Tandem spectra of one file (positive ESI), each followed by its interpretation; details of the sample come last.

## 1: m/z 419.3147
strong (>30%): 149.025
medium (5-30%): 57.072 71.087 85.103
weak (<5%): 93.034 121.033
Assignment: Tentatively Diisononyl phthalate, CC(C)CCCCCCOC(=O)c1ccccc1C(=O)OCCCCCCC(C)C or a related isomer (C26H42O4, [M+H]+). Class: Benzene and substituted derivatives. This scan alone may not settle the call. tR 36.8 min.
Candidates for C26H42O4 [M+H]+, with the chance of each: Diisononyl phthalate, CC(C)CCCCCCOC(=O)c1ccccc1C(=O)OCCCCCCC(C)C (0.70); Bis(3,5,5-trimethylhexyl) phthalate, CC(CCOC(=O)c1ccccc1C(=O)OCCC(C)CC(C)(C)C)CC(C)(C)C (0.07); none of these (0.23)
Assigned peaks: 93.034 C6H5O+; 149.025 C8H5O3+

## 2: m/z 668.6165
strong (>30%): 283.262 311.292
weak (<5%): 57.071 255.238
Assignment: Composition C41H82NO5+; not identified further. This scan alone may not settle the call. tR 36.8 min.

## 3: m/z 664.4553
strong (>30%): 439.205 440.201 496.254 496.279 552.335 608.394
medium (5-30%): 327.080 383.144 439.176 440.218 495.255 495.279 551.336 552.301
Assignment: Composition C42H64O4P+; not identified further. The selected precursor is its M+1 isotope peak. tR 36.9 min.

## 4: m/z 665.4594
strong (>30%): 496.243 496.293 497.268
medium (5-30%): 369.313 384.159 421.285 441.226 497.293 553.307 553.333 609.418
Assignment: Best ion formula, uncertain: C42H64O4P+. The selected precursor is its M+2 isotope peak. tR 36.9 min.

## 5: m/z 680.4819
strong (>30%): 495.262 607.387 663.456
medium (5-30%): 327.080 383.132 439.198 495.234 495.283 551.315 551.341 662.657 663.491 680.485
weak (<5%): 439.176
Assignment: Best ion formula, uncertain: C42H67NO4P+. This scan alone may not settle the call. tR 37.0 min.

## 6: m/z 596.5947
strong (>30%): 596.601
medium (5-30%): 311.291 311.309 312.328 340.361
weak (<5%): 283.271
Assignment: Composition C38H78NO3+; not identified further. tR 37.0 min.

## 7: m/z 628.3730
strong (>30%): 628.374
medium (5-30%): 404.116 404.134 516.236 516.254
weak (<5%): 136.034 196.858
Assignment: Best ion formula, uncertain: C38H50N3O5+. This scan alone may not settle the call. tR 37.1 min.

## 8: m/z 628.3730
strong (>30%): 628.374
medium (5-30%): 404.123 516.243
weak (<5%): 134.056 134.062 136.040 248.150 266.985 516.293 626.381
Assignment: Tentatively Bemotrizinol, CCCCC(CC)COc1ccc(-c2nc(-c3ccc(OC)cc3)nc(-c3ccc(OCC(CC)CCCC)cc3O)n2)c(O)c1 (C38H49N3O5, [M+H]+). Class: Phenol ethers. tR 37.3 min.
Candidates for C38H49N3O5 [M+H]+, with the chance of each: Bemotrizinol, CCCCC(CC)COc1ccc(-c2nc(-c3ccc(OC)cc3)nc(-c3ccc(OCC(CC)CCCC)cc3O)n2)c(O)c1 (0.69); CCCCC(CC)COc1cc(O)cc(-c2nc(-c3ccc(OC)cc3)nc(-c3ccc(OCC(CC)CCCC)cc3O)n2)c1 (0.04); CCC(C)CC(CC)Oc1ccc(-c2nc(-c3ccc(OC)cc3)nc(-c3ccc(OC(CC)CC(C)CC)cc3O)n2)c(O)c1 (0.03); none of these (0.24)
Assigned peaks: 136.040 C7H6NO2+; 248.150 C11H22NO5+; 404.123 C22H18N3O5+; 516.293 C36H38NO2+ (loss of C2H12N2O3); 628.374 C38H50N3O5+ precursor

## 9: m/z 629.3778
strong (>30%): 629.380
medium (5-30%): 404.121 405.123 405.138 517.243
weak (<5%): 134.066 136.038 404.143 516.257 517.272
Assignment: Composition C38H50N3O5+; not identified further. The selected precursor is its M+1 isotope peak. tR 37.3 min.

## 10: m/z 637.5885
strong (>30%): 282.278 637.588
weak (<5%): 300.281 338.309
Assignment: Best ion formula, uncertain: C39H77N2O4+. tR 37.6 min.
Assigned peaks: 282.278 C18H36NO+; 300.281 C22H36+•; 637.588 C39H77N2O4+ precursor

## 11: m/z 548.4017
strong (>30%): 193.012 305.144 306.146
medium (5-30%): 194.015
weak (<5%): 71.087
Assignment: Best ion formula, uncertain: C33H55O6+. The selected precursor is its M+1 isotope peak. tR 37.6 min.

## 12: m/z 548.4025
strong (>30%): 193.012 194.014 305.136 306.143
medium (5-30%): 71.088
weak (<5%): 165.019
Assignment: Composition C33H55O6+; not identified further. The selected precursor is its M+1 isotope peak. tR 37.7 min.

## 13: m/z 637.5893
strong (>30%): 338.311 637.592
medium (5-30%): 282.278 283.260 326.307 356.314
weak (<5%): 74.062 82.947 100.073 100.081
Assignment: Best ion formula, uncertain: C39H77N2O4+. Another ion of the same compound would help confirm this. tR 37.7 min.

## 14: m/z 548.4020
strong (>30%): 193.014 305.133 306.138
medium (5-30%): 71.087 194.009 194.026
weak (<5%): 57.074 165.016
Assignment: Composition C33H55O6+; not identified further. The selected precursor is its M+1 isotope peak. tR 37.7 min.

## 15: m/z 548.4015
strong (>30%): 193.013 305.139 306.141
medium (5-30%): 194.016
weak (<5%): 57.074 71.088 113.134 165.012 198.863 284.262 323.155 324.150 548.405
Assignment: Composition C33H55O6+; not identified further. Class: Benzene and substituted derivatives. The selected precursor is its M+1 isotope peak. tR 37.7 min.

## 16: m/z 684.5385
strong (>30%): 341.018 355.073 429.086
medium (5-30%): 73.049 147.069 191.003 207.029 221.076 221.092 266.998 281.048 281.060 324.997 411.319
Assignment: Reads as siloxane background ion. tR 37.9 min.

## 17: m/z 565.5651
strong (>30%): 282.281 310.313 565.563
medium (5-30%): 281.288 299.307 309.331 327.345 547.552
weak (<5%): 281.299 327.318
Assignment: Candidate ion formulas, none certain: C36H73N2O2+ (54% of fragment height). If right, neutral C36H72N2O2, [M+H]+. Assuming C36H73N2O2+: main product ions: 310.313 C20H40NO+, 299.307 C18H39N2O+, 282.281 C18H36NO+. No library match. tR 38.9 min.

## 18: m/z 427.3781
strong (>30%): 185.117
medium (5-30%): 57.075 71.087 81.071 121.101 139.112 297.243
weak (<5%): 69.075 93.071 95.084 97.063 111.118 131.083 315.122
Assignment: Ion C26H51O4+, likely [M+H]+ of C26H50O4; structure open. Class: Fatty Acyls. tR 38.9 min.
Candidates for C26H50O4 [M+H]+, with the chance of each: bis (2ethylhexyl) sebacate, CCCCC(CC)COC(=O)CCCCCCCCC(=O)OCC(CC)CCCC (0.07); Dioctyl sebacate, CCCCCCCCOC(=O)CCCCCCCCC(=O)OCCCCCCCC (0.06); none of these (0.87)
Assigned peaks: 81.071 C6H9+; 93.071 C7H9+; 121.101 C9H13+; 139.112 C9H15O+; 185.117 C10H17O3+; 297.243 C18H33O3+ (loss of C8H18O)

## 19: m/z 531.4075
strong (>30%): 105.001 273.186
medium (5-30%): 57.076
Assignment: Tentatively Didodecyl 3,3'-sulphinylbispropionate, CCCCCCCCCCCCOC(=O)CC[S+]([O-])CCC(=O)OCCCCCCCCCCCC or a related isomer (C30H58O5S, [M+H]+). Class: Carboxylic acids and derivatives. tR 39.7 min.
Candidates for C30H58O5S [M+H]+, with the chance of each: Didodecyl 3,3'-sulphinylbispropionate, CCCCCCCCCCCCOC(=O)CC[S+]([O-])CCC(=O)OCCCCCCCCCCCC (0.57); CCCCCCCCCCCCOC(=O)CCSCC(O)C(=O)OCCCCCCCCCCCC (0.09); none of these (0.34)
Assigned peaks: 105.001 C3H5O2S+; 273.186 C18H25O2+

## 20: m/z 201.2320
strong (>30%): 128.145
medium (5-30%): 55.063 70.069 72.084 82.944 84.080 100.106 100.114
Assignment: Composition C12H29N2+; not identified further. This scan alone may not settle the call. Some main peaks are unassigned, so the spectrum may be mixed. tR 39.8 min.

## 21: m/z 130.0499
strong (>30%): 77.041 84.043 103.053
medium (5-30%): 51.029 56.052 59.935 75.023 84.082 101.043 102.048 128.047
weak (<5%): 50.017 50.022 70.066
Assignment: Composition C5H8NO3+; not identified further. tR 39.9 min.

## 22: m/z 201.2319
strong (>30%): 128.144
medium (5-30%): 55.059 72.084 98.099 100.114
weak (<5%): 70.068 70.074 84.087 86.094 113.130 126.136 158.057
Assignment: Composition C12H29N2+; not identified further. This scan alone may not settle the call. tR 40.0 min.
Assigned peaks: 128.144 C8H18N+ (loss of C4H11N)

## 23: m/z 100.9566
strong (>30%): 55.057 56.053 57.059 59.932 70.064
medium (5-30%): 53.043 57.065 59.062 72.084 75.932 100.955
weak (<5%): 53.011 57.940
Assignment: Reads as inorganic or metal-containing ion. This scan alone may not settle the call. tR 40.0 min.

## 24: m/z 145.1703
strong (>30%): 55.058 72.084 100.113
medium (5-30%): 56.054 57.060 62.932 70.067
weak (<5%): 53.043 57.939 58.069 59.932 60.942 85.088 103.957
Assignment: Ion C8H21N2+, likely [M+H]+ of C8H20N2; structure open. Some main peaks are unassigned, so the spectrum may be mixed. tR 40.0 min.

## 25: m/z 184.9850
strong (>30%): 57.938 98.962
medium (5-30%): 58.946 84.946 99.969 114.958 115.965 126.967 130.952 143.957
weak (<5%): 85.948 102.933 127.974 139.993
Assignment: Reads as inorganic or metal-containing ion. tR 40.0 min.

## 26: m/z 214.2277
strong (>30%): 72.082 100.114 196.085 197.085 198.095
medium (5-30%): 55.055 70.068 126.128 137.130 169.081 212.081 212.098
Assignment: Best ion formula, uncertain: C12H28N3+. Another ion of the same compound would help confirm this. Some main peaks are unassigned, so the spectrum may be mixed. tR 40.0 min.

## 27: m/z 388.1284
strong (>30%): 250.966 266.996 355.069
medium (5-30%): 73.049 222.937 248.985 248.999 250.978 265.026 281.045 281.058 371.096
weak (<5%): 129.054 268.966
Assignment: Reads as siloxane background ion. tR 40.0 min.

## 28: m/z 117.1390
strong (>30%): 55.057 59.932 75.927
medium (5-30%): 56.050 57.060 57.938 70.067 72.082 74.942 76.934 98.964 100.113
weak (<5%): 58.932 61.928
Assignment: Ion C6H17N2+, likely [M+H]+ of C6H16N2; structure open. Some main peaks are unassigned, so the spectrum may be mixed. tR 40.0 min.

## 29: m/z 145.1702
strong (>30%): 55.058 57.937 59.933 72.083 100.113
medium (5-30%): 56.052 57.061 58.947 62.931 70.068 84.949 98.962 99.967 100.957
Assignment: Ion C8H21N2+, likely [M+H]+ of C8H20N2; structure open. Some main peaks are unassigned, so the spectrum may be mixed. tR 40.0 min.

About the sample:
Source given for the study: vinegar
Acquired on: Agilent 5977B,  TripleTOF5600
Material: commercial vinegar
Study: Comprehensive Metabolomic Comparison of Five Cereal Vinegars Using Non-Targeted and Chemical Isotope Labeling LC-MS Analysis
